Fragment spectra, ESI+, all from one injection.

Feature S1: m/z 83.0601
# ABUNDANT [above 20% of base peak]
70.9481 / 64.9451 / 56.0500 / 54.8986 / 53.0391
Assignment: Likely formula C4H6N2 ([M+H]+, ion C4H7N2+). Observed at 1.2 min. CE 53.

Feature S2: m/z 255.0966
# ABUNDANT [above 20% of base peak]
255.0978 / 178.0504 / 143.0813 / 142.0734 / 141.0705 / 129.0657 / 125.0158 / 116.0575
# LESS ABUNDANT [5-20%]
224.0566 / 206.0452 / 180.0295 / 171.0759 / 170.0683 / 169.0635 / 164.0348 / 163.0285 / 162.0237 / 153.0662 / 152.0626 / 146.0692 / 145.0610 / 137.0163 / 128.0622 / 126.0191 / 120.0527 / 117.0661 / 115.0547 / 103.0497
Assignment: Losses from the precursor: CH5N to 224.0566, C3H9NO2 to 164.0348. No formula scored well. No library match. Observed at 1.2 min. CE 53.

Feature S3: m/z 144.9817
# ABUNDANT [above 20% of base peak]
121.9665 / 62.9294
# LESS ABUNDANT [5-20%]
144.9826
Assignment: Likely inorganic or metal-containing ion. Confidence 0.65. Observed at 1.2 min. CE 53.

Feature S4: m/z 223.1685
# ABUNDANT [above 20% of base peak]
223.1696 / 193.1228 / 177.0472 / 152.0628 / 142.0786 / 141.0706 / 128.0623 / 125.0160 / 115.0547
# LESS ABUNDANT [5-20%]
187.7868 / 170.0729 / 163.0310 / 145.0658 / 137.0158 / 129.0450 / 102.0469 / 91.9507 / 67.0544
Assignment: Tentative composition C14H23O2+. Much of the strong signal is not assigned to this ion. The spectrum may be mixed. Observed at 1.2 min. CE 53.

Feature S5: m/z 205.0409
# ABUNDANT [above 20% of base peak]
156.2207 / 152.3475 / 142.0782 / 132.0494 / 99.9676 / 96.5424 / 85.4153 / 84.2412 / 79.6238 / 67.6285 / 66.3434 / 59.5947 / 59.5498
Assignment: Ion formula C12H10ClO+; adduct and structure open. A better scan would help confirm this. Much of the strong signal is not assigned to this ion. The spectrum may be mixed. Observed at 1.2 min. CE 53.

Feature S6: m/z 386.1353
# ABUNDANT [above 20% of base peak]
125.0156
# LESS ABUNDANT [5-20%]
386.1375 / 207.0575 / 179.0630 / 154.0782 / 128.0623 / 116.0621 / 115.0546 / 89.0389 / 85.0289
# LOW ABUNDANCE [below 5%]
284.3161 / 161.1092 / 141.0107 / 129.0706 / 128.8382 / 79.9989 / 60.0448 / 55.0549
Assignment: Candidate ion formulas, none certain: C17H25NO7P+, score 0.32; C18H25ClNO6+, score 0.21. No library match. Observed at 1.2 min. CE 53.

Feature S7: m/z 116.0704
# ABUNDANT [above 20% of base peak]
88.0395 [C3H6NO2+] / 71.0130 [C3H3O2+] / 70.0654 [C4H8N+]
# LESS ABUNDANT [5-20%]
116.0710 [C5H10NO2+ precursor] / 102.8588
Assignment: Likely formula C5H9NO2 ([M+H]+, ion C5H10NO2+). Class: Carboxylic acids and derivatives. Confidence 0.88. Observed at 1.2 min. CE 53.
Structure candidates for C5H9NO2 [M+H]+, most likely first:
Proline, O=C(O)C1CCCN1 0.41
something else 0.59

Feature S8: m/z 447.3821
# ABUNDANT [above 20% of base peak]
447.3831 [C29H51O3+ precursor] / 365.2505 / 217.7671 / 91.0544 [C7H7+] / 69.0703 [C5H9+] / 57.0704 [C4H9+] / 55.0547 [C4H7+]
Assignment: Likely formula C29H50O3 ([M+H]+, ion C29H51O3+). Confidence 0.70. Observed at 1.3 min. CE 53.
Structure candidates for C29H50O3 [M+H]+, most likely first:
Tocopherylquinone, CC1=C(C)C(=O)C(CCC(C)(O)CCCC(C)CCCC(C)CCCC(C)C)=C(C)C1=O 0.46
2-butyl-3-(3,5-ditert-butyl-4-hydroxyphenyl)undecanoic acid, CCCCCCCCC(c1cc(C(C)(C)C)c(O)c(C(C)(C)C)c1)C(CCCC)C(=O)O 0.10
3-(3,5-ditert-butyl-4-hydroxyphenyl)pentadecanoic acid, CCCCCCCCCCCCC(CC(=O)O)c1cc(C(C)(C)C)c(O)c(C(C)(C)C)c1 0.06
something else 0.38

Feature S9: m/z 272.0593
# ABUNDANT [above 20% of base peak]
272.0610 [C13H16Cl2NO+ precursor] / 158.9768 [C7H5Cl2+] / 122.9999 [C7H4Cl+]
# LESS ABUNDANT [5-20%]
254.0504 [C13H14Cl2N+] / 196.9926 [C10H7Cl2+] / 185.9874 [C8H6Cl2N+] / 162.0233 / 152.0624 / 128.0624 / 124.0079 / 115.0546 [C9H7+]
# LOW ABUNDANCE [below 5%]
153.0705 / 150.0237 / 149.0155 [C9H6Cl+] / 132.9613 [C5H3Cl2+] / 99.0000 [C5H4Cl+] / 89.0388 [C7H5+]
Assignment: Likely formula C13H15Cl2NO ([M+H]+, ion C13H16Cl2NO+). Class: Benzene and substituted derivatives. Confidence 0.80. Observed at 1.3 min. CE 53.
Structure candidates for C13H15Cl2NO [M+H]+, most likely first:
CNC1(c2cccc(Cl)c2Cl)CCCCC1=O (in silico) 0.09
CNC1(c2ccc(Cl)c(Cl)c2)CCCCC1=O (in silico) 0.05
something else 0.86

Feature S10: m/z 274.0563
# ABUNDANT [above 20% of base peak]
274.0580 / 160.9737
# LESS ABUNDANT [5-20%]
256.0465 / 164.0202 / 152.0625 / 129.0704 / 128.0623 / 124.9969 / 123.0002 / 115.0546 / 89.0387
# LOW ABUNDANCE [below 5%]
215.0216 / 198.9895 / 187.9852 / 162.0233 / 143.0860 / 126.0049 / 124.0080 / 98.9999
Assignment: Tentative composition C13H16Cl2NO+. What was isolated is the M+2 isotope of that ion. Observed at 1.3 min. CE 53.

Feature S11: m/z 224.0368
# ABUNDANT [above 20% of base peak]
224.0385 [C10H10NO3S+ precursor] / 183.1026 / 160.0405 [C9H6NO2+] / 148.0217 [C8H6NS+] / 125.0155 / 117.0578 [C8H7N+•] / 90.0466 [C7H6+•] / 89.0390 [C7H5+]
# LESS ABUNDANT [5-20%]
207.0581 / 159.9505 / 145.0524 [C9H7NO+•] / 121.0111 [C7H5S+] / 116.0501 [C8H6N+] / 104.0500 [C7H6N+] / 103.0419 / 91.0546 [C7H7+] / 55.0279
# LOW ABUNDANCE [below 5%]
59.0029 / 51.0820
Assignment: Tentative composition C10H10NO3S+. Confidence 0.70. Observed at 1.3 min. CE 53.
Structure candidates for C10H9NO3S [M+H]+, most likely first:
2-methylsulfonyl-1H-indole-3-carbaldehyde, CS(=O)(=O)c1[nH]c2ccccc2c1C=O 0.33
3-methylsulfonyl-1H-quinolin-4-one, CS(=O)(=O)c1c[nH]c2ccccc2c1=O 0.23
something else 0.44

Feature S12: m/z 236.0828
# ABUNDANT [above 20% of base peak]
236.0851 [C13H15ClNO+ precursor] / 153.1775 / 152.0271 [C8H7ClN+] / 142.0782 [C11H10+•] / 141.0703 [C11H9+] / 132.0812 [C9H10N+] / 115.0551 [C9H7+] / 112.0354 / 100.8742 / 91.9466 / 86.0657
Assignment: Likely formula C13H14ClNO ([M+H]+, ion C13H15ClNO+). Class: Benzene and substituted derivatives. A better scan would help confirm this. Confidence 0.92. Observed at 1.3 min. CE 53.
Structure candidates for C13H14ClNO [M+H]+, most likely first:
6-(2-chlorophenyl)-6-(methylamino)cyclohex-2-en-1-one, CNC1(c2ccccc2Cl)CCC=CC1=O 0.46
something else 0.54

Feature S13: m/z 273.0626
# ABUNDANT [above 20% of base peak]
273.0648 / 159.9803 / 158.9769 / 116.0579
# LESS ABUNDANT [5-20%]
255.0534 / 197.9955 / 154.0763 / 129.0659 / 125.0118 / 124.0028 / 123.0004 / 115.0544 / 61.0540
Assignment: Tentative composition C13H16Cl2NO+. What was isolated is the M+1 isotope of that ion. Observed at 1.3 min. CE 53.

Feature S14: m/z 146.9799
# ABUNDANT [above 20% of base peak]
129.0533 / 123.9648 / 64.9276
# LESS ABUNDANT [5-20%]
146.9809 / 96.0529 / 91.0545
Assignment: Likely inorganic or metal-containing ion. Confidence 0.65. The spectrum may be mixed. Observed at 1.3 min. CE 53.

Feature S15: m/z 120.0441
# ABUNDANT [above 20% of base peak]
120.0448 [C7H6NO+ precursor] / 92.0497 [C6H6N+] / 65.0390 [C5H5+]
# LESS ABUNDANT [5-20%]
91.9511 / 76.0654
Assignment: Ion formula C7H6NO+; adduct and structure open. Confidence 1.00. Observed at 1.3 min. CE 53.
Structure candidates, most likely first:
2-Aminobenzoic acid, Nc1ccccc1C(=O)O as [M+H-H2O]+ 0.23
4-Hydroxybenzonitrile, N#Cc1ccc(O)cc1 as [M+H]+ 0.04
something else 0.73

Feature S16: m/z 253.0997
# ABUNDANT [above 20% of base peak]
253.0992 [C12H17N2O2S+ precursor] / 212.1676 / 164.0531 [C9H10NS+] / 130.0653 [C9H8N+] / 122.0974 [C8H12N+] / 105.0698 [C8H9+] / 103.0546 [C8H7+] / 95.0495 [C6H7O+] / 90.0552 [C3H8NO2+] / 79.0545 [C6H7+] / 71.9905 [C2H2NS+]
# LESS ABUNDANT [5-20%]
138.9097 / 76.8965 / 73.0285 [C3H5O2+] / 53.0390 [C4H5+] / 51.9090
Assignment: Tentative composition C12H17N2O2S+. Confidence 0.61. Observed at 1.3 min. CE 53.

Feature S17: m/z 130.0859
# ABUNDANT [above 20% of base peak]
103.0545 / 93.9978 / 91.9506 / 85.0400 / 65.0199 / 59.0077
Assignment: Ion formula C6H12NO2+; adduct and structure open. Much of the strong signal is not assigned to this ion. Observed at 1.3 min. CE 53.

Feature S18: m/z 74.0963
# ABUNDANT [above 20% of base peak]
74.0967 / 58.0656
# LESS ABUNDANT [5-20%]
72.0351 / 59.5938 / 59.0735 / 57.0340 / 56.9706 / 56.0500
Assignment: Ion formula C4H12N+; adduct and structure open. A better scan would help confirm this. Observed at 1.4 min. CE 53.

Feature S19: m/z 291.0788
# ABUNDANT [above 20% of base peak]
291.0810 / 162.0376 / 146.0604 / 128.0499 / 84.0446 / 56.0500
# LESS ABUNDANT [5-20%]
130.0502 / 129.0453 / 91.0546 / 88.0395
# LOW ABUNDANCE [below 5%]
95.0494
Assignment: Losses from the precursor: C5H7NO3 to 162.0376. Candidate ion formulas, none certain: C14H15N2O3S+, score 0.88. Top candidate: [M+H]+ of C14H14N2O3S. Assuming C14H15N2O3S+: fragment formulas: 162.0376 C9H8NS+, 146.0604 C9H8NO+, 130.0502 C5H8NO3+, 129.0453 C8H5N2+, 128.0499 C9H6N+, 95.0494 C6H7O+, 91.0546 C7H7+, 88.0395 C3H6NO2+, 84.0446 C4H6NO+, 56.0500 C3H6N+. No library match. Observed at 1.4 min. CE 53.

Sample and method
Organism: Rattus norvegicus
Mass spectrometer: Thermo Q Exactive Orbitrap
Sample metadata: treatment: fluoxetine; time: 3 weeks treatment; dose: 15 mg/kg/day; health: control (group housed); material: serum; chromatography: HILIC; SeQuant ZIC-HILIC (150 x 2.1mm,5um)
Project: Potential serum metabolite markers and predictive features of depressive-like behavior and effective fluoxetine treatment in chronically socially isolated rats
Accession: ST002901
